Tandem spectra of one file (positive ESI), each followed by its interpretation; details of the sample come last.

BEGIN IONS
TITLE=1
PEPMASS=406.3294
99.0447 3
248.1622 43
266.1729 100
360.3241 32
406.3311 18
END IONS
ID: Best ion formula, uncertain: C23H45NNaO3+. The spectrum may be mixed. Observed at 2.9 min. Collision energy 25.

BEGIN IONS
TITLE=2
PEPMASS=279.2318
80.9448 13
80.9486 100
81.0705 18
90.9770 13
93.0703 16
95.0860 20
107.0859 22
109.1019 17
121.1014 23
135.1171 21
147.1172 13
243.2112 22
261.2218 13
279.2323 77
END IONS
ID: Ion formula C18H31O2+; adduct and structure open. Confidence 0.91. Observed at 2.9 min. Collision energy 25.
Peak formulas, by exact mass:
  81.0705: C6H9+
  93.0703: C7H9+
  95.0860: C7H11+
  107.0859: C8H11+
  109.1019: C8H13+
  121.1014: C9H13+
  135.1171: C10H15+
  147.1172: C11H15+
  243.2112: C18H27+ (2 H2O lost)
  261.2218: C18H29O+ (H2O lost)
  279.2323: C18H31O2+ (precursor)

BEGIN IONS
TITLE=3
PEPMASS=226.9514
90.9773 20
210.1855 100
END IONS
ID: Probably not a sample metabolite as such: salt cluster ion, C3HO4F3Na3+. This scan alone may not settle the call. Confidence 0.95. The spectrum may be mixed. Observed at 2.9 min. Collision energy 25.

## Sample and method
Organism or sample type: Homo sapiens
Acquired on: Thermo Q Exactive Orbitrap
Run details: method: positive ion mode; genotype: STBD1 knockdown (shSTBD1); medium: DMEM with 10% fetal bovine serum; strain: RCC4; extract: methanol-chloroform lipid extraction; material: renal cancer cells
Project: Targeted Lipidomic Profiling of STBD1 Knockdown in Clear Cell Renal Carcinoma Cells
